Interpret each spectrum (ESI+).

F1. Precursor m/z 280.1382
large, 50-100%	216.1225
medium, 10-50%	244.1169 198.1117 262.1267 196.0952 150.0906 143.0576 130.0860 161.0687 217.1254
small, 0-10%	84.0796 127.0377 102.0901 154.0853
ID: Ion C11H22NO7+, likely [M+H]+ of C11H21NO7; structure open. tR 0.3 min.
Peaks: 262.1267 C11H20NO6+ (loss of H2O); 244.1169 C11H18NO5+ (loss of 2 H2O); 198.1117 C10H16NO3+ (loss of CH6O4); 196.0952 C10H14NO3+ (loss of CH8O4); 154.0853 C8H12NO2+ (loss of C3H10O5); 150.0906 C9H12NO+ (loss of C2H10O6); 130.0860 C6H12NO2+ (loss of C5H10O5); 127.0377 C6H7O3+ (loss of C5H15NO4); 102.0901 C5H12NO+ (loss of C6H10O6); 84.0796 C5H10N+ (loss of C6H12O7)
Structure candidates for C11H21NO7 [M+H]+, most likely first: 22% CC(C)C(NCC(=O)C(O)C(O)C(O)CO)C(=O)O; 20% N-(1-Deoxy-1-fructosyl)valine, CC(C)C(NCC1(O)OC(CO)C(O)C1O)C(=O)O; 19% N-(1-deoxy-fructopyranos-1-yl)-valine betaine, CC(C)C(NCC1(O)OCC(O)C(O)C1O)C(=O)O; 8% CC(C)C(NC(C=O)C(O)C(O)C(O)CO)C(=O)O; 31% other

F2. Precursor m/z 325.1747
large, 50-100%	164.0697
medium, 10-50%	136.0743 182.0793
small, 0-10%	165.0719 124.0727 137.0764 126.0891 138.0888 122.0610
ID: Ion formula probably C16H25N2O5+. This spectrum alone may not be enough to confirm it. tR 3.1 min.
Peaks: 182.0793 C9H12NO3+ (loss of C7H13NO2); 164.0697 C9H10NO2+ (loss of C7H15NO3); 136.0743 C8H10NO+ (loss of C8H15NO4)

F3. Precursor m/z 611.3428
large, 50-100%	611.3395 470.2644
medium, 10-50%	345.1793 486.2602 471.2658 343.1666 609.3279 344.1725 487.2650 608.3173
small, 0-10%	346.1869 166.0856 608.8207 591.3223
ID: Ion formula probably C33H47N4O7+. This spectrum alone may not be enough to confirm it. tR 3.8 min.
Peaks: 611.3395 C33H47N4O7+ (precursor); 486.2602 C31H36NO4+ (loss of C2H11N3O3); 470.2644 C31H36NO3+ (loss of C2H11N3O4); 346.1869 C19H26N2O4+•; 345.1793 C19H25N2O4+; 344.1725 C22H22N3O+; 343.1666 C24H23O2+; 166.0856 C9H12NO2+

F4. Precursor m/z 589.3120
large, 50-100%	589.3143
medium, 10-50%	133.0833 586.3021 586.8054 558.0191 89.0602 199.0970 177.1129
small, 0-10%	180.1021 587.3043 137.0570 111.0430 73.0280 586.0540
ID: By mass alone: 111.0430 C6H7O2+, 73.0280 C3H5O2+. No formula scored well. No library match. tR 3.8 min.

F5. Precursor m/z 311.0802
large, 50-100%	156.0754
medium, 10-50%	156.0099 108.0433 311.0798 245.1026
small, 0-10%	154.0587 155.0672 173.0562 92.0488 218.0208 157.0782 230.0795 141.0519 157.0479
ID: Likely Sulfadimethoxine, COc1cc(NS(=O)(=O)c2ccc(N)cc2)nc(OC)n1 (C12H14N4O4S, [M+H]+). Class: Benzene and substituted derivatives. tR 3.8 min.
Peaks: 311.0798 C12H15N4O4S+ (precursor); 218.0208 C6H8N3O4S+ (piece *S(=O)(=O)Nc1cc(OC)nc(OC)n1); 156.0754 C6H10N3O2+ (piece *Nc1cc(OC)nc(OC)n1); 156.0099 C6H6NO2S+ (piece *S(=O)(=O)c1ccc(N)cc1); 108.0433 C6H6NO+; 92.0488 C6H6N+ (piece *c1ccc(N)cc1)
Structure candidates for C12H14N4O4S [M+H]+, most likely first: 79% Sulfadimethoxine, COc1cc(NS(=O)(=O)c2ccc(N)cc2)nc(OC)n1; 9% sulphamoprine, COc1cc(OC)nc(NS(=O)(=O)c2ccc(N)cc2)n1; 5% Sulfadoxine, COc1ncnc(NS(=O)(=O)c2ccc(N)cc2)c1OC; 7% other

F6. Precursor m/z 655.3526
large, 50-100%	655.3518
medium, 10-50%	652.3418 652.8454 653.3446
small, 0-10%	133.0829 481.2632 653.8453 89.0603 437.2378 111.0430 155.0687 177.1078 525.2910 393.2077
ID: By mass alone: 155.0687 C8H11O3+, 111.0430 C6H7O2+. No formula scored well. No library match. tR 3.9 min.

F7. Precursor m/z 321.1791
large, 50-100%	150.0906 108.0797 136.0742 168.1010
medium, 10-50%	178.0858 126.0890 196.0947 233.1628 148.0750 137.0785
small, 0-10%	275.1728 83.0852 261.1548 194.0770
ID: Ion C17H25N2O4+, likely [M+H]+ of C17H24N2O4; structure open. tR 3.9 min.
Peaks: 275.1728 C16H23N2O2+ (loss of CH2O2); 233.1628 C14H21N2O+ (loss of C3H4O3); 196.0947 C10H14NO3+ (loss of C7H11NO); 178.0858 C10H12NO2+ (loss of C7H13NO2); 168.1010 C9H14NO2+ (loss of C8H11NO2); 150.0906 C9H12NO+ (loss of C8H13NO3); 148.0750 C9H10NO+ (loss of C8H15NO3); 136.0742 C8H10NO+ (loss of C9H15NO3); 108.0797 C7H10N+; 83.0852 C6H11+

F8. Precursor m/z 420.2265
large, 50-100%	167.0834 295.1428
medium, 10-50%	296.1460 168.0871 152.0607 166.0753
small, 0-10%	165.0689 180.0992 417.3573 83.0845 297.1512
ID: Ion formula probably C25H30N3O3+. This scan alone may not settle the call. tR 4.1 min.
Peaks: 295.1428 C18H19N2O2+ (loss of C7H11NO); 167.0834 C13H11+; 165.0689 C13H9+; 152.0607 C12H8+•; 83.0845 C6H11+

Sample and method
Source: Homo sapiens
Instrument: impact
Treatment: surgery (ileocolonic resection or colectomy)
Clinical group: Crohn's disease
Material: feces
Project: SEED Grants - IBD Fecal
